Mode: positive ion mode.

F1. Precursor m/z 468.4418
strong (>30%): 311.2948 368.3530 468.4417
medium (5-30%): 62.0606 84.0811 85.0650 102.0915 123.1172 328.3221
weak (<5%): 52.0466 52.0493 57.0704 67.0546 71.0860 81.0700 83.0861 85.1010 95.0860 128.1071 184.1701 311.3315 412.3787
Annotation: Likely CCCCCCCCCCCCCCCCCC(=O)OCCN1C(C)(C)CC(O)CC1(C)C or a close isomer (C29H57NO3, [M+H]+). Likely class: Fatty Acyls. RT = 10.9 min.
Peaks: m/z 57.0704 C4H9+; m/z 62.0606 C2H8NO+; m/z 84.0811 C5H10N+; m/z 85.0650 C5H9O+; m/z 102.0915 C5H12NO+; m/z 123.1172 C9H15+; m/z 311.2948 C20H39O2+ (loss of C9H19NO); m/z 328.3221 C20H42NO2+ (loss of C9H16O); m/z 368.3530 C23H46NO2+ (loss of C6H12O); m/z 468.4417 C29H58NO3+ (precursor)
Possible structures for C29H57NO3 [M+H]+ (probability): CCCCCCCCCCCCCCCCCC(=O)OCCN1C(C)(C)CC(O)CC1(C)C: 0.72; none of these: 0.28

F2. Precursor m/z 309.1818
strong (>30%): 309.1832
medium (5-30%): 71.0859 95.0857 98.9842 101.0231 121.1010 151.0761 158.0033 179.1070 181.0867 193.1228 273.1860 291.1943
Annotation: Best ion formula, uncertain: C14H30O5P+. The call may need more than this one scan. RT = 10.9 min.
Peaks: m/z 71.0859 C5H11+; m/z 95.0857 C7H11+; m/z 98.9842 H4O4P+; m/z 121.1010 C9H13+ (loss of C5H17O5P); m/z 151.0761 C9H11O2+ (loss of C5H19O3P); m/z 179.1070 C11H15O2+ (loss of C3H15O3P); m/z 193.1228 C12H17O2+ (loss of C2H13O3P); m/z 309.1832 C14H30O5P+ (precursor)

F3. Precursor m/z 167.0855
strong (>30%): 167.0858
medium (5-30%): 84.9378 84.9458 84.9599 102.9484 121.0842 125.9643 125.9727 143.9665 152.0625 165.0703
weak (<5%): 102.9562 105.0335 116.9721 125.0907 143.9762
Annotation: Best ion formula, uncertain: C13H11+. Possibly formed in the source. RT = 11.0 min

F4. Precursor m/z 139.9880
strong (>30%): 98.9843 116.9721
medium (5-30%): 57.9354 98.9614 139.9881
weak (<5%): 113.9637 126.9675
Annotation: Reads as inorganic or metal-containing ion. RT = 11.0 min

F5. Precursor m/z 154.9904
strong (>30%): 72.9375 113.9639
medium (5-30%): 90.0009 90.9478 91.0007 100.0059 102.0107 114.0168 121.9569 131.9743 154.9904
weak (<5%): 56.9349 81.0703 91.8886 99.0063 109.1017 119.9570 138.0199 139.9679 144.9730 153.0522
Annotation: Reads as iron adduct ion (FeC4H7N2O+). RT = 11.0 min

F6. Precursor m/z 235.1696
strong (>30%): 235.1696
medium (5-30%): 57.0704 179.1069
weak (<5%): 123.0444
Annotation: Likely 3,5-Ditert-butyl-4-hydroxybenzaldehyde, CC(C)(C)c1cc(C=O)cc(C(C)(C)C)c1O (C15H22O2, [M+H]+). RT = 11.0 min.
Peaks: m/z 57.0704 C4H9+ from *C(C)(C)C; m/z 123.0444 C7H7O2+ (loss of C8H16); m/z 179.1069 C11H15O2+ from *c1cc(C=O)cc(C(C)(C)C)c1O; m/z 235.1696 C15H23O2+ (precursor)
Possible structures for C15H22O2 [M+H]+ (probability): 3,5-Ditert-butyl-4-hydroxybenzaldehyde, CC(C)(C)c1cc(C=O)cc(C(C)(C)C)c1O: 0.88; 3,5-Di-tert-butylsalicylaldehyde, CC(C)(C)c1cc(C=O)c(O)c(C(C)(C)C)c1: 0.06; none of these: 0.06

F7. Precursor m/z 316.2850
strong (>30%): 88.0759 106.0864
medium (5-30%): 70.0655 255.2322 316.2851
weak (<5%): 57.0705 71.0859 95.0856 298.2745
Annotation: Likely N,N-bis(2-hydroxyethyl)tetradecanamide, CCCCCCCCCCCCCC(=O)N(CCO)CCO or a close isomer (C18H37NO3, [M+H]+). RT = 11.1 min.
Peaks: m/z 70.0655 C4H8N+; m/z 88.0759 C4H10NO+; m/z 106.0864 C4H12NO2+; m/z 255.2322 C16H31O2+ (loss of C2H7NO); m/z 316.2851 C18H38NO3+ (precursor)
Possible structures for C18H37NO3 [M+H]+ (probability): N,N-bis(2-hydroxyethyl)tetradecanamide, CCCCCCCCCCCCCC(=O)N(CCO)CCO: 0.73; none of these: 0.27

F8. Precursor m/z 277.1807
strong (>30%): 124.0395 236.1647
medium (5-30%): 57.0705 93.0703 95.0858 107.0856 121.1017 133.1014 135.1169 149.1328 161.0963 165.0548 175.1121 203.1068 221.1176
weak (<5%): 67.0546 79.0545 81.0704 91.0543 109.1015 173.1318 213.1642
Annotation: Best ion formula, uncertain: C17H25O3+. Possibly formed in the source. Some main peaks are unassigned, so the spectrum may be mixed. RT = 11.1 min

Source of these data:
Mass spectrometer: Q Exactive
Material: Fries
Method: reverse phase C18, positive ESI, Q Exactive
Extract: methanol-water 1:1
Dataset: Burger ingredients common human diet
Tags: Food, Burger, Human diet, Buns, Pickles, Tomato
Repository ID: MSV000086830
